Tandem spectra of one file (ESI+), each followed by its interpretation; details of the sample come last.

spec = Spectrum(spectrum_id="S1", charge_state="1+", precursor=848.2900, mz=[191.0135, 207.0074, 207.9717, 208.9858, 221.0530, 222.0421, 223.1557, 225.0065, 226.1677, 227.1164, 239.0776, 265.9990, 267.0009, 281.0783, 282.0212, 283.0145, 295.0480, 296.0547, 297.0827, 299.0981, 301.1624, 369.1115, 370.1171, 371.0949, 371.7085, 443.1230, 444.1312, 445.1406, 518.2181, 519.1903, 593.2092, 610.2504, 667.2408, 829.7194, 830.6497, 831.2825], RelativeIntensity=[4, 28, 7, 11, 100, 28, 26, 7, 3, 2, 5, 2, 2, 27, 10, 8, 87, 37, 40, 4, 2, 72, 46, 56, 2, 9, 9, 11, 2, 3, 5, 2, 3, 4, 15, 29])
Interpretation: Reads as siloxane background ion. A better scan would help confirm this. Confidence 0.93. Retention time: 24.5 min.

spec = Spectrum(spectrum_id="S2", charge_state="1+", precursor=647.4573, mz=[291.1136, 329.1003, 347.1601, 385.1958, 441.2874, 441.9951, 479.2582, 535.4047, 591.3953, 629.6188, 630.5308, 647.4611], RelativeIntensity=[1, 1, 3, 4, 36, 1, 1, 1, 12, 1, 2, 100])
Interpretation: Composition C42H64O3P+; not identified further. A better scan would help confirm this. Retention time: 24.6 min.

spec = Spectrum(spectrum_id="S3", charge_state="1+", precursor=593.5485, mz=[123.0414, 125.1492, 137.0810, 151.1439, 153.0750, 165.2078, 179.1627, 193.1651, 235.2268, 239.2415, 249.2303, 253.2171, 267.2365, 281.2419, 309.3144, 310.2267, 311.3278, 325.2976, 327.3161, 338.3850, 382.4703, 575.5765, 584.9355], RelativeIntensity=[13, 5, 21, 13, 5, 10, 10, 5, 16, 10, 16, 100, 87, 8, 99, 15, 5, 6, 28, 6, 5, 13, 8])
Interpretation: Best ion formula, uncertain: C38H73O4+. A better scan would help confirm this. Retention time: 24.6 min.

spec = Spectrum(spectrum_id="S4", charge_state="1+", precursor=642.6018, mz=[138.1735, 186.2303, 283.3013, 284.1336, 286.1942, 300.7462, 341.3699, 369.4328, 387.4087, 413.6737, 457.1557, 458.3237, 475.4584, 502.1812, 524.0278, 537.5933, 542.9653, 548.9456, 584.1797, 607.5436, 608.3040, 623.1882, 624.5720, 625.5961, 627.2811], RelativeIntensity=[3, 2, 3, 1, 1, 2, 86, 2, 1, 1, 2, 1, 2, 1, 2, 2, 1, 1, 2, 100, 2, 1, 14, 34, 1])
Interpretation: Best ion formula, uncertain: C39H80NO5+. Retention time: 25.0 min.

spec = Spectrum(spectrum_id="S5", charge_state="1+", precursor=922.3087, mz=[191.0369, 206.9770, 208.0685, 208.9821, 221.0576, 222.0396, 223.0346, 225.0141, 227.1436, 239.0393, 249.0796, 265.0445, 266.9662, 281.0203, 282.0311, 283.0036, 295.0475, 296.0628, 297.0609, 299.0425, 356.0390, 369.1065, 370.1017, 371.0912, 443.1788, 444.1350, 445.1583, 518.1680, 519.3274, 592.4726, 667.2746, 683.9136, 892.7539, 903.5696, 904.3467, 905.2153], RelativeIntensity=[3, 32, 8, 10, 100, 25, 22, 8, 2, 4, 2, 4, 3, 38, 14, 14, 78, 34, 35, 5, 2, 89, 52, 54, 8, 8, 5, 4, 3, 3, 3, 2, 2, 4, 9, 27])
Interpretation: Reads as siloxane background ion. A better scan would help confirm this. Confidence 0.93. Retention time: 25.0 min.

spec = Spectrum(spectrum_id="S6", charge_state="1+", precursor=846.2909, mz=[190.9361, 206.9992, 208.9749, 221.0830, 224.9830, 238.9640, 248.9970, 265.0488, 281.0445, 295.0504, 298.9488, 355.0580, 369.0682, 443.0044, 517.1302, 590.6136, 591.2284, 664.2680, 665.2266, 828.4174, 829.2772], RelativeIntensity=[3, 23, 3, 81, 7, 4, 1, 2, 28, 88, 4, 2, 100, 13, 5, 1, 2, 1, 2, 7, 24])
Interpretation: Reads as siloxane background ion. A better scan would help confirm this. Confidence 0.93. Retention time: 24.5 min.

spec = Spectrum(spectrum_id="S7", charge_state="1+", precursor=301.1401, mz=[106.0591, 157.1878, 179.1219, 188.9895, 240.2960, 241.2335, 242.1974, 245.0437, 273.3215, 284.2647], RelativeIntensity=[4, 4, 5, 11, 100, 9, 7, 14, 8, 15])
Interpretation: Composition C16H22NaO4+; not identified further. Another ion of the same compound would help confirm this. Retention time: 24.7 min.

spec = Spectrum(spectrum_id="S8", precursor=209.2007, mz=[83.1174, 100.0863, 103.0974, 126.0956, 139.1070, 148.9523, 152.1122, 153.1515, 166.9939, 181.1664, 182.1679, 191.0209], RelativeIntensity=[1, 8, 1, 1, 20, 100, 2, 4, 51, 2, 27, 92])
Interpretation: Composition C13H25N2+; not identified further. A better scan would help confirm this. Some main peaks are unassigned, so the spectrum may be mixed. Retention time: 25.1 min.

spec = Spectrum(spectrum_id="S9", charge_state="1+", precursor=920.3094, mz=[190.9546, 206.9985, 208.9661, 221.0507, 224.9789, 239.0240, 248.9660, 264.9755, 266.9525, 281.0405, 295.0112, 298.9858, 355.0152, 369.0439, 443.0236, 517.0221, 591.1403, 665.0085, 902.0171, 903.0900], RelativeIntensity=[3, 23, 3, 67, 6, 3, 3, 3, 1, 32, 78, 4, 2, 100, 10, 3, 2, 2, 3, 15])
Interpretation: Reads as siloxane background ion. A better scan would help confirm this. Confidence 0.93. Retention time: 25.0 min.

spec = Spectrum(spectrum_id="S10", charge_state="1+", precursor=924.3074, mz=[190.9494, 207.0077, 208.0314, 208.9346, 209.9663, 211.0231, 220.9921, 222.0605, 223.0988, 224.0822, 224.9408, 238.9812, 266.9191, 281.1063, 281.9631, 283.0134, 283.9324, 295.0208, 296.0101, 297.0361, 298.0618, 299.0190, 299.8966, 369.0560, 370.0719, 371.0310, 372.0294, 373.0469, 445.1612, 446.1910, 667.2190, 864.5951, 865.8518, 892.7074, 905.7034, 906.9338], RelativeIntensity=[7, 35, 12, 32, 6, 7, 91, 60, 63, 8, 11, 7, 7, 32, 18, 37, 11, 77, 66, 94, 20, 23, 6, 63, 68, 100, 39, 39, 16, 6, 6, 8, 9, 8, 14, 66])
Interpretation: Reads as siloxane background ion. A better scan would help confirm this. Confidence 0.93. Retention time: 25.0 min.

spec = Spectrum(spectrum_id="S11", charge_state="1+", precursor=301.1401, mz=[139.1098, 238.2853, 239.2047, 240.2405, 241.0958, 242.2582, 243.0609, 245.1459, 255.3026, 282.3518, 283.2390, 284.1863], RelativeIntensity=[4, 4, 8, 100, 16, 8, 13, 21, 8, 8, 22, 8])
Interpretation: Best ion formula, uncertain: C16H22NaO4+. Another ion of the same compound would help confirm this. Retention time: 24.4 min.

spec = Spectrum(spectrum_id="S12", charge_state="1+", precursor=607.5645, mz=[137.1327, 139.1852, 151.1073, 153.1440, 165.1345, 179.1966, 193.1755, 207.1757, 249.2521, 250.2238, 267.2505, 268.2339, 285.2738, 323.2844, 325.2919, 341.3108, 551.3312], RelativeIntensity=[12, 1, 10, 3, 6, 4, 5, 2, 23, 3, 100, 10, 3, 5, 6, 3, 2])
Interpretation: Best ion formula, uncertain: C39H75O4+. A better scan would help confirm this. Retention time: 24.9 min.

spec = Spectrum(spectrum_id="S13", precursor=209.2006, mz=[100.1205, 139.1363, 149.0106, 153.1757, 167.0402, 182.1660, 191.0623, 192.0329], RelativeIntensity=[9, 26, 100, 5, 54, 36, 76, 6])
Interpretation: Best ion formula, uncertain: C13H25N2+. A better scan would help confirm this. Some main peaks are unassigned, so the spectrum may be mixed. Retention time: 24.6 min.

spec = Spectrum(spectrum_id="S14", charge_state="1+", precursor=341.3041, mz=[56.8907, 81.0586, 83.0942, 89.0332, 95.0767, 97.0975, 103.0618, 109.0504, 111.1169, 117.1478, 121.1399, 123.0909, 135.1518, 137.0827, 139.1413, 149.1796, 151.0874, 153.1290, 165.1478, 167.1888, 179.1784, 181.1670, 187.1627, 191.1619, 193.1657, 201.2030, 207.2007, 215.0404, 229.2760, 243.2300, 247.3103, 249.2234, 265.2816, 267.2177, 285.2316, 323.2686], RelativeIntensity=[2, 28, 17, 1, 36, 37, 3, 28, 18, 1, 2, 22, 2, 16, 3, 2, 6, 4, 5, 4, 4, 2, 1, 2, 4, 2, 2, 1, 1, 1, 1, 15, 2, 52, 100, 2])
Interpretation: Best ion formula, uncertain: C21H41O3+. A better scan would help confirm this. Some main peaks are unassigned, so the spectrum may be mixed. Retention time: 25.0 min.

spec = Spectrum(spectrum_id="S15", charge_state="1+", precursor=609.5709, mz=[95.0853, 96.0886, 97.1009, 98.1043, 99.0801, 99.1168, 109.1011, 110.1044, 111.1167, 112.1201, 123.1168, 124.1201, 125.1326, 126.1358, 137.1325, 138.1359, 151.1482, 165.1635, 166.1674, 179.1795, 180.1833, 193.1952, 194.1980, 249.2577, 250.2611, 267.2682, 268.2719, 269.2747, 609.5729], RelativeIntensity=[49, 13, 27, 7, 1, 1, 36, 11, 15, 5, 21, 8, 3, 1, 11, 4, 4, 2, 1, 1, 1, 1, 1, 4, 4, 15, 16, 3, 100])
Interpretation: Low-mass fragments fit 125.1326 C9H17+, 111.1167 C8H15+, 97.1009 C7H13+. Retention time: 25.0 min.

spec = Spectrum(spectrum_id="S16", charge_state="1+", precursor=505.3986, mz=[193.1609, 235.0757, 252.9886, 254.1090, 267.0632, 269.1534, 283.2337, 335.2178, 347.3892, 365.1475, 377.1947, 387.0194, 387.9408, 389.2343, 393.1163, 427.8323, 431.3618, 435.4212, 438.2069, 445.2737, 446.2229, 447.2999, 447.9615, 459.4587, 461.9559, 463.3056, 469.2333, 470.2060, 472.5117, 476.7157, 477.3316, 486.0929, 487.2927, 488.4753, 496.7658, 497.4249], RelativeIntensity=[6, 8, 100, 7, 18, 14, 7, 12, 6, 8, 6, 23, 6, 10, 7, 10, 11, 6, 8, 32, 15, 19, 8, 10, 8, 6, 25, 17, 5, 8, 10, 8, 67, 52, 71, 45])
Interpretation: Best ion formula, uncertain: C30H53N2O4+. A better scan would help confirm this. Some main peaks are unassigned, so the spectrum may be mixed. Retention time: 24.8 min.

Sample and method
Instrument: LTQ Velos ETD
Run type: pooled QC
Method: lipidomics LC-MS/MS positive mode
Study: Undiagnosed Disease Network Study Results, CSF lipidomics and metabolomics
